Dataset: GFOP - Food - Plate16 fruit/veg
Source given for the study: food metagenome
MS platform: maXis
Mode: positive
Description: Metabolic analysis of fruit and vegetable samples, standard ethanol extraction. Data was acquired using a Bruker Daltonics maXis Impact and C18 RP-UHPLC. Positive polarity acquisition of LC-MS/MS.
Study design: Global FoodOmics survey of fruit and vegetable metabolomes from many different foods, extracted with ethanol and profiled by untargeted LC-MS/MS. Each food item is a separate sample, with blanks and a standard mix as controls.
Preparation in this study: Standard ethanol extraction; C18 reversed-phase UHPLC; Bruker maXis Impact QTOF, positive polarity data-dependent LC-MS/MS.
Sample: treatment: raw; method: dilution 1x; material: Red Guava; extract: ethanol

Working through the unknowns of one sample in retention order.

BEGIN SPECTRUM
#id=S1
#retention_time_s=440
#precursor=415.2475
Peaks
119.085 | 22
153.055 | 73 C8H9O3+
167.034 | 27
177.054 | 75 C10H9O3+
177.089 | 45
193.012 | 24
195.028 | 1000 C9H7O5+
196.031 | 78
201.091 | 24
219.101 | 663 C13H15O3+
220.105 | 87
237.077 | 168
237.112 | 877 C13H17O4+
238.080 | 24
238.115 | 126
END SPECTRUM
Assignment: Ion formula probably C25H35O5+. Estimated probability 0.51.

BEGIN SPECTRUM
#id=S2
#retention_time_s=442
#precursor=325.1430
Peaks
131.047 | 57
137.021 | 66
151.039 | 41 C8H7O3+
167.035 | 20
178.998 | 43
179.033 | 1000 C9H7O4+
180.036 | 119
197.044 | 206
198.048 | 30
221.081 | 349 C12H13O4+
222.081 | 27
223.089 | 21
241.087 | 39
283.095 | 106 C17H15O4+ loss of C3H6
325.144 | 162 precursor
END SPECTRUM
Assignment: Ion formula probably C20H21O4+. Estimated probability 0.73.

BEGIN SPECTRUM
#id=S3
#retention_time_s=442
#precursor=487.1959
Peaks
177.056 | 84
177.089 | 31
195.029 | 235 C9H7O5+
196.032 | 23
201.092 | 21
219.101 | 530 C13H15O3+
220.104 | 73
223.094 | 21
237.052 | 22
237.112 | 1000 C13H17O4+
238.114 | 153
239.116 | 24
END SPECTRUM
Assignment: Ion formula probably C26H31O9+. Estimated probability 0.73.

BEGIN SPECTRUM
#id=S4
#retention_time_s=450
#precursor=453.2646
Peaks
133.102 | 23
135.115 | 22
147.117 | 58 C11H15+
177.054 | 26
177.085 | 25
195.028 | 1000 C9H7O5+
196.032 | 147
219.101 | 344 C13H15O3+
223.096 | 22
237.076 | 120 C12H13O5+
237.112 | 576 C13H17O4+
238.114 | 36
251.090 | 59 C13H15O5+
453.269 | 30
END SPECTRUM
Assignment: Ion formula probably C28H37O5+. Estimated probability 0.88.

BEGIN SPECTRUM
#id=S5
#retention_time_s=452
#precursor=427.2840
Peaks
177.091 | 28
195.029 | 30
205.085 | 666 C12H13O3+
206.089 | 92
223.096 | 1000 C12H15O4+
224.099 | 141
END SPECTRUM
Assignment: Ion formula probably C27H39O4+. Estimated probability 0.72.

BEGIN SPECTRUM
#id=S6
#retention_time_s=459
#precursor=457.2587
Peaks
105.070 | 31
119.086 | 59 C9H11+
121.100 | 25
133.101 | 41 C10H13+
135.113 | 28
145.102 | 34
147.117 | 38
148.120 | 23
149.134 | 29
153.055 | 40
159.117 | 31
161.129 | 30
165.088 | 36
167.031 | 24
175.149 | 25
177.092 | 30
181.050 | 88 C9H9O4+
187.149 | 32
189.164 | 99 C14H21+
195.028 | 1000 C9H7O5+
196.032 | 185
203.178 | 82
205.086 | 215 C12H13O3+
206.086 | 53
211.026 | 28
215.178 | 36
219.101 | 207 C13H15O3+
220.104 | 46
223.096 | 419 C12H15O4+
224.100 | 36
237.075 | 303 C12H13O5+
237.111 | 399 C13H17O4+
238.078 | 106
238.114 | 57
247.174 | 28
409.350 | 24
END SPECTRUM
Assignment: Ion formula probably C27H37O6+. Estimated probability 0.59.

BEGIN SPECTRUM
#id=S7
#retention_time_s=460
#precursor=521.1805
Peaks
131.048 | 51 C9H7O+
167.033 | 68 C8H7O4+
179.034 | 302 C9H7O4+
180.036 | 31
184.074 | 22
195.028 | 307 C9H7O5+
196.030 | 25
197.043 | 83 C9H9O5+
235.097 | 76 C13H15O4+
251.089 | 37
271.096 | 1000 C16H15O4+
272.100 | 154
273.104 | 20
283.096 | 660 C17H15O4+
284.099 | 141
339.159 | 865 C21H23O4+
340.162 | 239
341.165 | 27
END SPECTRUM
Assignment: Ion formula probably C29H29O9+. Estimated probability 0.76.

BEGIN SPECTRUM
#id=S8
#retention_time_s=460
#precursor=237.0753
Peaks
83.013 | 38
99.007 | 23
105.071 | 22
125.025 | 26
149.025 | 46
165.014 | 21
167.033 | 67 C8H7O4+ loss of C4H6O
175.001 | 20
177.017 | 28
177.054 | 33
191.001 | 24
193.012 | 562 C9H5O5+ loss of C3H8
194.016 | 32
195.028 | 1000 C9H7O5+ loss of C3H6
196.034 | 84
209.008 | 61
211.022 | 177
219.104 | 44
END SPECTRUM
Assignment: Ion formula probably C12H13O5+. Estimated probability 0.73.
Chance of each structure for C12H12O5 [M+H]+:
- Cc1c(O)c(C=O)c2c(c1O)C(=O)CC(C)O2 (in silico): 7%
- CC=CC(=O)c1c(O)c(C)c(O)c(C=O)c1O (in silico): 6%
- other: 87%

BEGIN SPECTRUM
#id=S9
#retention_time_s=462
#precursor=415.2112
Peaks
123.081 | 28
124.084 | 21
151.073 | 23
167.033 | 31
181.050 | 40
193.013 | 34
195.028 | 1000 C9H7O5+
196.032 | 107
219.064 | 31
219.100 | 72 C13H15O3+
237.075 | 293 C12H13O5+
237.109 | 73
238.083 | 29
238.113 | 29
END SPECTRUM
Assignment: C24H31O6+; most likely C24H30O6 as [M+H]+. No structure assigned. Estimated probability 0.86.
Chance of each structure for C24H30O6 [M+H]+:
- CC(=O)Oc1c(OCC=C(C)CCC=C(C)C)c2c(OC(C)C)cccc2oc1=O: 15%
- CC(=O)Oc1c(OCC=C(C)CCC=C(C)C)c2ccc(OC(C)C)cc2oc1=O: 8%
- CC(=O)Oc1c(OC(C)C)c(=O)oc2cc(OCC=C(C)CCC=C(C)C)ccc12: 7%
- CC(=O)Oc1cccc2oc(=O)c(OCC=C(C)CCC=C(C)C)c(OC(C)C)c12: 5%
- CC(=O)Oc1c(OCC=C(C)CCC=C(C)C)c(=O)oc2cccc(OC(C)C)c12: 3%
- other: 62%

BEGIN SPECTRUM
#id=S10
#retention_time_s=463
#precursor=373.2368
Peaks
177.054 | 54 C10H9O3+
177.091 | 33
219.101 | 469 C13H15O3+
220.104 | 74
237.112 | 1000 C13H17O4+
238.115 | 130
373.237 | 63 precursor
END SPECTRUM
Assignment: C23H33O4+; most likely C23H32O4 as [M+H]+. No structure assigned. Estimated probability 0.76.

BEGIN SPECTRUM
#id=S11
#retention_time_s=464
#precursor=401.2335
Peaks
147.115 | 27
162.069 | 28
173.136 | 40
177.091 | 28
191.139 | 34
195.028 | 33
205.085 | 708 C12H13O3+
206.092 | 89
211.099 | 36
219.096 | 36
223.096 | 1000 C12H15O4+
224.098 | 162
249.110 | 53
275.127 | 26
401.233 | 45 precursor
END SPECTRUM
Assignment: Ion formula probably C24H33O5+. Estimated probability 0.66.

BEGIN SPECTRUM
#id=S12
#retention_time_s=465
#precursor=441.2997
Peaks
177.054 | 47 C10H9O3+
177.090 | 37
195.028 | 138
205.086 | 77 C12H13O3+
219.101 | 487 C13H15O3+
220.104 | 72
223.096 | 107 C12H15O4+
237.111 | 1000 C13H17O4+
238.115 | 151
END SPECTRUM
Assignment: Ion formula probably C28H41O4+. Another ion of the same compound would help confirm this. Estimated probability 0.79.

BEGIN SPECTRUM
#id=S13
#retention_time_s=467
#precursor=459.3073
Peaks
153.055 | 102 C8H9O3+
177.054 | 52 C10H9O3+
177.091 | 41 C11H13O2+
181.048 | 21
195.029 | 92 C9H7O5+
205.085 | 206 C12H13O3+
206.087 | 30
219.101 | 395 C13H15O3+
220.104 | 72
223.096 | 414 C12H15O4+
224.098 | 65
237.112 | 1000 C13H17O4+
238.115 | 152
END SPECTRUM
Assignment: Ion formula probably C28H43O5+. Estimated probability 0.82.

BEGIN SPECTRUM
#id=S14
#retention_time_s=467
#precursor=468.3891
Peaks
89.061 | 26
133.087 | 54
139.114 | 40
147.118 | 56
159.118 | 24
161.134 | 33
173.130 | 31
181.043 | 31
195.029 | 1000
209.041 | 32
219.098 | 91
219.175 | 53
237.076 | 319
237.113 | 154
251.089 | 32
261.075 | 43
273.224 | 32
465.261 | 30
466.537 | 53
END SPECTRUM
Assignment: Ion formula probably C24H54NO7+. A better scan would help confirm this.

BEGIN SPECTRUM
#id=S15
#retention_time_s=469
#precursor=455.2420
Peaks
133.101 | 29
145.102 | 31
147.119 | 29
149.130 | 27
163.075 | 22
177.054 | 36
177.089 | 47
179.034 | 37
181.049 | 55 C9H9O4+
193.009 | 20
195.029 | 750 C9H7O5+
195.067 | 22
196.032 | 88
201.161 | 21
203.178 | 26
205.085 | 206 C12H13O3+
206.087 | 21
219.101 | 367 C13H15O3+
220.101 | 31
223.095 | 388 C12H15O4+
224.099 | 25
235.098 | 25
237.078 | 119
237.111 | 1000 C13H17O4+
238.083 | 21
238.114 | 32
251.089 | 68
253.107 | 99 C13H17O5+
END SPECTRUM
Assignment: Ion formula probably C27H35O6+. Estimated probability 0.86.
